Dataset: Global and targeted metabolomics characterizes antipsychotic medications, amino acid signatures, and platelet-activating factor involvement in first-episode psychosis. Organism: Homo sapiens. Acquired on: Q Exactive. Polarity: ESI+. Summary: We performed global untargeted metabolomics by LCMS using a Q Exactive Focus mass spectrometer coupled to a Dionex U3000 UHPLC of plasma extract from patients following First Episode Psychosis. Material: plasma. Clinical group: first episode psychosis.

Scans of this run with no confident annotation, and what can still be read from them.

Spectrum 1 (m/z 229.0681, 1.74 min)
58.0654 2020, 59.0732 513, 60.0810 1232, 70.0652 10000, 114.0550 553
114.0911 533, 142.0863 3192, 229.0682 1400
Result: Fragments with one fitting formula: 70.0652 C4H8N+, 58.0654 C3H8N+. Often a marker: 70.0652 (proline immonium); isomers are possible. Formula: undetermined. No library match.

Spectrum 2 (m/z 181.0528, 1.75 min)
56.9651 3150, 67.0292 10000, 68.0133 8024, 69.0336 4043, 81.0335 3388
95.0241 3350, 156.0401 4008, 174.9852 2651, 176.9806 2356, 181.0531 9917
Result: Best ion formula, uncertain: C6H13O4S+. The call may need more than this one scan.

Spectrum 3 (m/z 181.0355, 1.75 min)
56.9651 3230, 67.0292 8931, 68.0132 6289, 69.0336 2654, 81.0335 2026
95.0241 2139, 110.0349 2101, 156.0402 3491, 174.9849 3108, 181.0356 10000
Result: C6H5N4O3+; most likely C6H4N4O3 as [M+H]+. No structure assigned.
Structure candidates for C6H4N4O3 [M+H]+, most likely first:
- Violapterin, Oc1cnc2c(O)nc(O)nc2n1: 24%
- O=c1cnc2[nH]c(=O)[nH]c(=O)c2[nH]1: 6%
- 3-methylpurine-2,6,8-trione, Cn1c(=O)[nH]c(=O)c2c1=NC(=O)N=2: 3%
- other: 67%
Annotated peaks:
- 67.0292 C3H3N2+
- 68.0132 C3H2NO+
- 69.0336 C4H5O+
- 95.0241 C4H3N2O+ loss of C2H2N2O2
- 110.0349 C4H4N3O+ loss of C2HNO2
- 181.0356 precursor

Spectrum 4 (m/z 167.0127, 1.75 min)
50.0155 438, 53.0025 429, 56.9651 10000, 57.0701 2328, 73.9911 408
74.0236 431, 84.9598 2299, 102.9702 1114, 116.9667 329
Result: Reads as inorganic or metal-containing ion.

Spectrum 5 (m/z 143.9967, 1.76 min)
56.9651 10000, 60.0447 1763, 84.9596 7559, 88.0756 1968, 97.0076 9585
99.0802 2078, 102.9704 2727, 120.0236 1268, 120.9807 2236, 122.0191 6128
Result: Formula: undetermined. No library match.

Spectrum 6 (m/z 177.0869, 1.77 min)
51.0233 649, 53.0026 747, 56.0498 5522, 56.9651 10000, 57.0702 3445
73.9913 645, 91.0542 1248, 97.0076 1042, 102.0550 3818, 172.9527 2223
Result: Best ion formula, uncertain: C6H13N2O4+. Some main peaks are unassigned, so the spectrum may be mixed.

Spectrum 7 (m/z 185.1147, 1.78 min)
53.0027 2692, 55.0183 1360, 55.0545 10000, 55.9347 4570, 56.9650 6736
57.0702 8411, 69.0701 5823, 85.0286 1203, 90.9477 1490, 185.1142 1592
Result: Best ion formula, uncertain: C8H18NaO3+. This scan alone may not settle the call.
Annotated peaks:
- 55.0183 C3H3O+
- 55.0545 C4H7+
- 57.0702 C4H9+
- 69.0701 C5H9+
- 185.1142 precursor

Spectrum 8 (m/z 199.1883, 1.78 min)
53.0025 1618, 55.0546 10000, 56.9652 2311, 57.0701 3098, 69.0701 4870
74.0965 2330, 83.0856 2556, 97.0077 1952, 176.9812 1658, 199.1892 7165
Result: Fragments with one fitting formula: 74.0965 C4H12N+. Formula: undetermined. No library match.
